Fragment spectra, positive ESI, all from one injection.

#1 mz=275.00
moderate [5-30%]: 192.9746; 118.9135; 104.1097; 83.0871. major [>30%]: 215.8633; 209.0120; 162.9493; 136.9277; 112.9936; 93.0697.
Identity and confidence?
Likely inorganic or metal-containing ion. This scan alone may not settle the call. (p = 0.78). It comes off at 16.5 min.

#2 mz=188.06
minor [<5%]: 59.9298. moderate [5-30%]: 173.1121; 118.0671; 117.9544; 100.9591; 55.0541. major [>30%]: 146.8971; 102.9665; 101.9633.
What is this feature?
Likely inorganic or metal-containing ion. (p = 0.80). It comes off at 16.4 min.

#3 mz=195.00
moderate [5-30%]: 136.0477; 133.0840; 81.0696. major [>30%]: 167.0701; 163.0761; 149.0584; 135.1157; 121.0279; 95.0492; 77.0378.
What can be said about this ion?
Not annotated. It comes off at 16.6 min.

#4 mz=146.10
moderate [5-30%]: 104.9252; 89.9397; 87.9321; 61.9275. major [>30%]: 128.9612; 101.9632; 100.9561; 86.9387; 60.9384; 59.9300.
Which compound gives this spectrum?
Likely inorganic or metal-containing ion. (p = 0.80). It comes off at 16.5 min.

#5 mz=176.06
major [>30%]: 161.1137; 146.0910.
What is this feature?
Likely inorganic or metal-containing ion. This scan alone may not settle the call. (p = 0.78). It comes off at 15.7 min.

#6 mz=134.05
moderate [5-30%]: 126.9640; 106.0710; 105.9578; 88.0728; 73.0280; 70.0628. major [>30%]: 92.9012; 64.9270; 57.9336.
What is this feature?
Likely inorganic or metal-containing ion. (p = 0.80). It comes off at 15.7 min.

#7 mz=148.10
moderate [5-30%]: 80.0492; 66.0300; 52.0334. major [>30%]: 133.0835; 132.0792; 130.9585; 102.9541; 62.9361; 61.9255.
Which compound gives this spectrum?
Likely inorganic or metal-containing ion. This scan alone may not settle the call. (p = 0.78). It comes off at 15.7 min.

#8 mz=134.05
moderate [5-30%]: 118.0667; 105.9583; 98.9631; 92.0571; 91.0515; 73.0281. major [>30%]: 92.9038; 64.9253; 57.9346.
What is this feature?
Likely inorganic or metal-containing ion. (p = 0.80). It comes off at 16.1 min.

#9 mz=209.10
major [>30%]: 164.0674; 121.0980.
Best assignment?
Likely inorganic or metal-containing ion. This scan alone may not settle the call. (p = 0.78). It comes off at 15.9 min.

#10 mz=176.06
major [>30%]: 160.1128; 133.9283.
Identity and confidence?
Likely inorganic or metal-containing ion. This scan alone may not settle the call. (p = 0.78). It comes off at 15.6 min.

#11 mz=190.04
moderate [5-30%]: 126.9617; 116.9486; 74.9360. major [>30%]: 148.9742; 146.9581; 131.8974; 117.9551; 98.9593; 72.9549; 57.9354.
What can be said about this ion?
Likely inorganic or metal-containing ion. (p = 0.80). It comes off at 15.6 min.

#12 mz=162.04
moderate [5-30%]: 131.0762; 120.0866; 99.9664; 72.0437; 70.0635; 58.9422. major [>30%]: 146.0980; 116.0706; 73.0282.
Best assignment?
Fragments with one fitting formula: 73.0282 C3H5O2+. It comes off at 16.1 min.

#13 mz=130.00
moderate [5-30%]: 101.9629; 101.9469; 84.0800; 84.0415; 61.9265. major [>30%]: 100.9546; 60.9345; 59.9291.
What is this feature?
Likely inorganic or metal-containing ion. (p = 0.80). It comes off at 16.5 min.

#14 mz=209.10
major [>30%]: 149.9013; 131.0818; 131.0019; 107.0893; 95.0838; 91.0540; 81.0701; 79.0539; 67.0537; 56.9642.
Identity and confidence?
Likely inorganic or metal-containing ion. This scan alone may not settle the call. (p = 0.78). It comes off at 16.4 min.

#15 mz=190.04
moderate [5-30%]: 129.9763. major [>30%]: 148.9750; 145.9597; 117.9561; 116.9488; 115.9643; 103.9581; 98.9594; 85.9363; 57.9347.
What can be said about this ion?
Likely inorganic or metal-containing ion. This scan alone may not settle the call. (p = 0.78). It comes off at 16.0 min.

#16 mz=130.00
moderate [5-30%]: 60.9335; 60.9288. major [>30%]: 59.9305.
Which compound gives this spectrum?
Likely inorganic or metal-containing ion. This scan alone may not settle the call. (p = 0.78). It comes off at 15.9 min.

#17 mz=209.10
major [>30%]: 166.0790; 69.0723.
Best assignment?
Likely inorganic or metal-containing ion. This scan alone may not settle the call. (p = 0.78). It comes off at 15.9 min.

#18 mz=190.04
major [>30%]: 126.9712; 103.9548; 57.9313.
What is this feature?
Likely inorganic or metal-containing ion. This scan alone may not settle the call. (p = 0.78). It comes off at 15.9 min.

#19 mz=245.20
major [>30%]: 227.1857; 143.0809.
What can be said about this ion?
Likely inorganic or metal-containing ion. This scan alone may not settle the call. (p = 0.78). It comes off at 15.8 min.

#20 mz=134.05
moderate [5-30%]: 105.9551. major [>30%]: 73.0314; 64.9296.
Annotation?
Likely inorganic or metal-containing ion. This scan alone may not settle the call. (p = 0.78). It comes off at 15.9 min.

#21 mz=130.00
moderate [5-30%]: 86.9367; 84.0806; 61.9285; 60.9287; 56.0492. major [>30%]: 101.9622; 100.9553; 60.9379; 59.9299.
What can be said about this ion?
Likely inorganic or metal-containing ion. (p = 0.80). It comes off at 15.8 min.

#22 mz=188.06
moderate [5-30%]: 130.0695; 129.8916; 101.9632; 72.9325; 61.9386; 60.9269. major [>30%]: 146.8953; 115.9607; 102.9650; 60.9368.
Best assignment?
Likely inorganic or metal-containing ion. (p = 0.80). It comes off at 16.0 min.

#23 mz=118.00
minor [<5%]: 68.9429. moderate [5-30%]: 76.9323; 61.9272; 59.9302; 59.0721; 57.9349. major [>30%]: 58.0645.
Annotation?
Likely inorganic or metal-containing ion. This scan alone may not settle the call. (p = 0.78). It comes off at 16.4 min.

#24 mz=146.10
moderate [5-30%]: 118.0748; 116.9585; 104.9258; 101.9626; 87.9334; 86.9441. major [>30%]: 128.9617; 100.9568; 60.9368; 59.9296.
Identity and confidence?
Likely inorganic or metal-containing ion. (p = 0.80). It comes off at 15.6 min.

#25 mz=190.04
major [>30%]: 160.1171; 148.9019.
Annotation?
Likely inorganic or metal-containing ion. This scan alone may not settle the call. (p = 0.78). It comes off at 15.5 min.

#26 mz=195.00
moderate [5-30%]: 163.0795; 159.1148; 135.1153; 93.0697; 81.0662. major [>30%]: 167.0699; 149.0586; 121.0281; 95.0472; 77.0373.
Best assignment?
Fragments with one fitting formula: 121.0281 C7H5O2+. It comes off at 16.1 min.

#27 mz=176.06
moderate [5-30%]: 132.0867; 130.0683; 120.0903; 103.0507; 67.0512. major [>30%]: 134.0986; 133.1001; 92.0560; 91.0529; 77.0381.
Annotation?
Likely inorganic or metal-containing ion. This scan alone may not settle the call. (p = 0.78). It comes off at 16.1 min.

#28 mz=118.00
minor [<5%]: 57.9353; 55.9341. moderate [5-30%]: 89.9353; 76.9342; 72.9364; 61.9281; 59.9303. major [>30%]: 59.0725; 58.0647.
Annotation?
Likely inorganic or metal-containing ion. This scan alone may not settle the call. (p = 0.78). It comes off at 15.8 min.

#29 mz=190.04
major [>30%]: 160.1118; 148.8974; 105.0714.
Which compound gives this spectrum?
Likely inorganic or metal-containing ion. This scan alone may not settle the call. (p = 0.78). It comes off at 16.4 min.

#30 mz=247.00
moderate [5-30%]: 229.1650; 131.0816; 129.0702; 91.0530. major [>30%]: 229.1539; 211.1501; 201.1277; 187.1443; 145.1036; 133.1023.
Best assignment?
Likely inorganic or metal-containing ion. This scan alone may not settle the call. (p = 0.78). It comes off at 16.1 min.

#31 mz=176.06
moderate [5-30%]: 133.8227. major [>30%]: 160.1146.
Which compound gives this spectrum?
Likely inorganic or metal-containing ion. This scan alone may not settle the call. (p = 0.78). It comes off at 15.5 min.

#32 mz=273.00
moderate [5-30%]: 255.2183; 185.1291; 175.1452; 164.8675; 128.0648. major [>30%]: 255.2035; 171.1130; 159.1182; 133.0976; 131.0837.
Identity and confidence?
Likely inorganic or metal-containing ion. This scan alone may not settle the call. (p = 0.78). It comes off at 16.4 min.

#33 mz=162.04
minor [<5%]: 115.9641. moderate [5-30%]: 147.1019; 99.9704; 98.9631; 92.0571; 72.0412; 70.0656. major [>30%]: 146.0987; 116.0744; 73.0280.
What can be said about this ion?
Fragments with one fitting formula: 73.0280 C3H5O2+. It comes off at 16.4 min.

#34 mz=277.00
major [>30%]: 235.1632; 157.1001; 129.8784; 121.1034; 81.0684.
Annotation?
Likely inorganic or metal-containing ion. This scan alone may not settle the call. (p = 0.78). It comes off at 16.3 min.

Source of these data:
Source: Mus musculus
Instrument: ABI Sciex 5600 TripleTOF
Material: serum
Genotype: Ahr heterozygous (Ahr+/-)
Treatment: none (chow diet)
Run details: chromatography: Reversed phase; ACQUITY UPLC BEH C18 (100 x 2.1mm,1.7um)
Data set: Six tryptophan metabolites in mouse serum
